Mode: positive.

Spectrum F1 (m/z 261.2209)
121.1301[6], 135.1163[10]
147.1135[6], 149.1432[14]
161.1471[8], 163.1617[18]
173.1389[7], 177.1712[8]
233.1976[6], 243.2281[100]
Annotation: Composition C18H29O+; not identified further. This scan alone may not settle the call. Much of the strong signal is not assigned to this ion. Observed at 301 s.

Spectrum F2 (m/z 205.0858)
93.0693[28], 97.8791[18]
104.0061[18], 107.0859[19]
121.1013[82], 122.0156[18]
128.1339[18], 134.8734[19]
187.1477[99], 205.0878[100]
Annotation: Tentative composition C12H13O3+. This spectrum alone may not be enough to confirm it. Observed at 318 s.

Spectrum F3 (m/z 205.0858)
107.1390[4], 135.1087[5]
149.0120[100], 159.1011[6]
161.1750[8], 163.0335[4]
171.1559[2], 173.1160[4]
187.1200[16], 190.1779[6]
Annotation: Tentative composition C12H13O3+. This scan alone may not settle the call. Much of the strong signal is not assigned to this ion. Observed at 219 s.

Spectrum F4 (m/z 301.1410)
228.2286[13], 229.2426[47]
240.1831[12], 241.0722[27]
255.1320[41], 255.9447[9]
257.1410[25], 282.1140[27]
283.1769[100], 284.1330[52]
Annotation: Composition C16H22NaO4+; not identified further. This ion alone may not settle the call. Observed at 174 s.

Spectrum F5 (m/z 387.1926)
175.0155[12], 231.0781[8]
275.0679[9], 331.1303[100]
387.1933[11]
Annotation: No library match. Formula candidates: C19H32O6P+ 0.45. Mass differences fit C4H8 to 331.1303. Observed at 273 s.

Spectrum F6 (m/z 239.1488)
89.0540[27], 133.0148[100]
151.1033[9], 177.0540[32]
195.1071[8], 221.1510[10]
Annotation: Composition C10H23O6+; not identified further. This scan alone may not settle the call. Much of the strong signal is not assigned to this ion. Observed at 149 s.

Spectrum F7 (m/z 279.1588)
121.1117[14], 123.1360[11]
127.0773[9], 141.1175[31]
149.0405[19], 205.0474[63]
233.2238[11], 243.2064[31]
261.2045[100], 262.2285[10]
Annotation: Composition C16H23O4+; not identified further. This scan alone may not settle the call. Much of the strong signal is not assigned to this ion. Observed at 347 s.

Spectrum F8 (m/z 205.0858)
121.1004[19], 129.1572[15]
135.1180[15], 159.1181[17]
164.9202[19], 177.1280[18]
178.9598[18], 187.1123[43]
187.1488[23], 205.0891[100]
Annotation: Composition C12H13O3+; not identified further. This scan alone may not settle the call. Observed at 256 s.

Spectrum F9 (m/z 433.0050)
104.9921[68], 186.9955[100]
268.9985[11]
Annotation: Probably not a sample metabolite as such: salt cluster ion, C10H15O10Na6+. (p = 0.87). Observed at 158 s.

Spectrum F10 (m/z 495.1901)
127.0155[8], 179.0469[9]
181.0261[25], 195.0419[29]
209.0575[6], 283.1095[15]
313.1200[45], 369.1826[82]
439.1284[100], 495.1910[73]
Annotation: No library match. Formula candidates: C21H37O9P2+ 0.82. Top candidate: [M+H]+ of C21H36O9P2. Mass differences fit C4H8 to 439.1284. Observed at 271 s.

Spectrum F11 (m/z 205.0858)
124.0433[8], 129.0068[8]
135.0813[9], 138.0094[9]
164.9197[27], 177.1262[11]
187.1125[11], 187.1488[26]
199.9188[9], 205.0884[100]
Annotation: Tentative composition C12H13O3+. This scan alone may not settle the call. Observed at 193 s.

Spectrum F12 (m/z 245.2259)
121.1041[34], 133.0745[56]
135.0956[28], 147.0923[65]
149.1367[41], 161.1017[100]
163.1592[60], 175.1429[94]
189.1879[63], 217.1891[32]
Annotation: Composition C18H29+; not identified further. Possibly formed in the source. Much of the strong signal is not assigned to this ion. Observed at 350 s.

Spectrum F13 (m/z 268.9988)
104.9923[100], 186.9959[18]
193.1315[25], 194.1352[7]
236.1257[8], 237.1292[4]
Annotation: Probably not a sample metabolite as such: salt cluster ion, C6H9O6Na4+. This scan alone may not settle the call. (p = 0.83). Observed at 154 s.

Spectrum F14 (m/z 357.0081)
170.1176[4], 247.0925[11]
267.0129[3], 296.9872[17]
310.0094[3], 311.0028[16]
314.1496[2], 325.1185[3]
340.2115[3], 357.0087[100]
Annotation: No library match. No confident formula. Mass differences fit CH2O2 to 311.0028, C2H4O2 to 296.9872. Observed at 137 s.

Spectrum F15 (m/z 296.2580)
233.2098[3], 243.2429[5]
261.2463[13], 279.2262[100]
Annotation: Tentative composition C18H34NO2+. Much of the strong signal is not assigned to this ion. Observed at 204 s.

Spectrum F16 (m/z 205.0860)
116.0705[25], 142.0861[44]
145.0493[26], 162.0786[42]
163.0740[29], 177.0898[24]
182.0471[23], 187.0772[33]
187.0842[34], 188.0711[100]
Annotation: Tentative composition C12H13O3+. This scan alone may not settle the call. Observed at 136 s.

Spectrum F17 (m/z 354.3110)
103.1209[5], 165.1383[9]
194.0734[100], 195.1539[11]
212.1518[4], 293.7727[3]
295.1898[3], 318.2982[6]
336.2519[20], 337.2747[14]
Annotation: Tentative composition C20H40N3O2+. This scan alone may not settle the call. Observed at 303 s.

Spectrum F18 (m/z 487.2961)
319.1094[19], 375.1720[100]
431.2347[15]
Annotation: Tentatively CC(C)(C)c1cc2c(c(C(C)(C)C)c1)OP(=O)(O)Oc1c(cc(C(C)(C)C)cc1C(C)(C)C)C2 (C29H43O4P, [M+H]+). Likely class: Organic phosphoric acids and derivatives. (p = 0.54). Observed at 331 s.
Ranked candidates for C29H43O4P [M+H]+: CC(C)(C)c1cc2c(c(C(C)(C)C)c1)OP(=O)(O)Oc1c(cc(C(C)(C)C)cc1C(C)(C)C)C2: 54% | CC(C)(C)c1ccc2c(C(C)(C)C)c1Cc1c(C(C)(C)C)ccc(c1C(C)(C)C)OP(=O)(O)O2: 4% | COP1(=O)Oc2c(cc(C(C)(C)C)cc2C(C)(C)C)-c2cc(C(C)(C)C)cc(C(C)(C)C)c2O1: 4% | CC(C)(C)c1cc2c(c(C(C)(C)C)c1)Cc1c(cc(C(C)(C)C)cc1C(C)(C)C)OP(=O)(O)O2: 4% | something else: 34%

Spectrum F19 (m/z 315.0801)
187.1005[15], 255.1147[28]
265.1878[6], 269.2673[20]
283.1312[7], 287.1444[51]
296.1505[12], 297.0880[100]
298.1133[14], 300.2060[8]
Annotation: Tentative composition C10H16N2NaO8+. This ion alone may not settle the call. Much of the strong signal is not assigned to this ion. Observed at 134 s.

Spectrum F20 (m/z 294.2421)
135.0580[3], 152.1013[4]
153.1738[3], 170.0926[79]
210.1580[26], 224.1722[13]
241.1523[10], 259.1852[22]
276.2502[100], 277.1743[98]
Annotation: Composition C18H32NO2+; not identified further. This scan alone may not settle the call. Much of the strong signal is not assigned to this ion. Observed at 332 s.

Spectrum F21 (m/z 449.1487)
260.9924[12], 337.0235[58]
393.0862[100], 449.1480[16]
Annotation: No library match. Formula candidates: C19H31O8P2+ 0.16. Mass differences fit C4H8 to 393.0862. Observed at 179 s.

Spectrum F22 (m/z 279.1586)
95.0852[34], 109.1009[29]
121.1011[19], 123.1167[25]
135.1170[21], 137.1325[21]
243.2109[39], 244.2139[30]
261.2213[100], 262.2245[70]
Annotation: Ion C16H23O4+, likely [M+H]+ of C16H22O4; structure open. Observed at 281 s.

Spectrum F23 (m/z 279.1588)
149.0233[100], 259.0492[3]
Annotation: Ion C16H23O4+, likely [M+H]+ of C16H22O4; structure open. Likely class: Benzene and substituted derivatives. (p = 0.77). Observed at 141 s.
Ranked candidates for C16H22O4 [M+H]+: Dibutyl phthalate, CCCCOC(=O)c1ccccc1C(=O)OCCCC: 27% | Diisobutyl phthalate, CC(C)COC(=O)c1ccccc1C(=O)OCC(C)C: 7% | Octyl hydrogen phthalate, CCCCCCCCOC(=O)c1ccccc1C(=O)O: 6% | something else: 60%

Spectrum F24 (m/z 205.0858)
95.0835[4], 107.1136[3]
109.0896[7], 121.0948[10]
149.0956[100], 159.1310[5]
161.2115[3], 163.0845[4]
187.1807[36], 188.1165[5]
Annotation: Composition C12H13O3+; not identified further. This scan alone may not settle the call. (p = 0.90). Observed at 290 s.

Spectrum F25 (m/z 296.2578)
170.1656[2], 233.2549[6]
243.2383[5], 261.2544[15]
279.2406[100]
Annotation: Composition C18H34NO2+; not identified further. This scan alone may not settle the call. Much of the strong signal is not assigned to this ion. Observed at 235 s.

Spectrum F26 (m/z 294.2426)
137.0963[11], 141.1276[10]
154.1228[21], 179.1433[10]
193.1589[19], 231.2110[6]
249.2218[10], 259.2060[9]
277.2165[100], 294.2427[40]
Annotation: Tentative composition C18H32NO2+. (p = 0.81). Observed at 263 s.

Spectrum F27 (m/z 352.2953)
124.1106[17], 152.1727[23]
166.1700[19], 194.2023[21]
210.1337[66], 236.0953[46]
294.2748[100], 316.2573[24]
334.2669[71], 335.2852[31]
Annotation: Composition C20H38N3O2+; not identified further. This scan alone may not settle the call. Much of the strong signal is not assigned to this ion. Observed at 301 s.

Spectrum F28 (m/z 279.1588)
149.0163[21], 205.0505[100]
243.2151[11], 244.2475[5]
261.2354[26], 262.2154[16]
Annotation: Composition C16H23O4+; not identified further. This scan alone may not settle the call. Much of the strong signal is not assigned to this ion. Observed at 193 s.

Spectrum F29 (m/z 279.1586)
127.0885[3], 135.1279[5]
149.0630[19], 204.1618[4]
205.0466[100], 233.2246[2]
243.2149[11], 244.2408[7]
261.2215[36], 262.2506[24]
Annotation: Tentative composition C16H23O4+. Much of the strong signal is not assigned to this ion. Observed at 233 s.

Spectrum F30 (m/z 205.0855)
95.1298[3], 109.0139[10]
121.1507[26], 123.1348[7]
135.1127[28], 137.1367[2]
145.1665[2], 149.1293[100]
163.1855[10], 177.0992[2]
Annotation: Composition C12H13O3+; not identified further. This scan alone may not settle the call. Much of the strong signal is not assigned to this ion. Observed at 351 s.

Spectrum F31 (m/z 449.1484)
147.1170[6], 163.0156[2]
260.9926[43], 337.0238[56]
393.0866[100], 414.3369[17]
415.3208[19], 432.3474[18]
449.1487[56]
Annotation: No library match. Formula candidates: C20H25N4O6S+ 0.25. Mass differences fit C4H8 to 393.0866. Fragments with one fitting formula: 147.1170 C11H15+. Observed at 298 s.

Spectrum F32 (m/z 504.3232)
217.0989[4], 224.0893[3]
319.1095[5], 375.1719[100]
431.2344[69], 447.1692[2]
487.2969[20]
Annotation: Peaks explained: 431.2344 C25H36O4P+, 375.1719 C21H28O4P+. Tentative composition C29H47NO4P+. (p = 0.59). Observed at 328 s.
Ranked candidates for C29H43O4P [M+NH4]+: CC(C)(C)c1cc2c(c(C(C)(C)C)c1)OP(=O)(O)Oc1c(cc(C(C)(C)C)cc1C(C)(C)C)C2: 47% | something else: 53%

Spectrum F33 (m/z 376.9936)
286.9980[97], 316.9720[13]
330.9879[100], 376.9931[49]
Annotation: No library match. Formula candidates: C13H11Cl2N2O7+ 0.46. Mass differences fit CH2O2 to 330.9879. Observed at 126 s.

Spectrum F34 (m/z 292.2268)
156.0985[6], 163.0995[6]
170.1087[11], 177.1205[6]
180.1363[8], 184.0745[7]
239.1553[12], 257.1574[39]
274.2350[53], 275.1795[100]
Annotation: Tentative composition C18H30NO2+. Much of the strong signal is not assigned to this ion. Observed at 211 s.

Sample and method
Source: Homo sapiens
Sample metadata: method: LC-MS positive mode, Orbitrap Velos, CSH column; material: plasma; extract: modified Folch chloroform/methanol
Title: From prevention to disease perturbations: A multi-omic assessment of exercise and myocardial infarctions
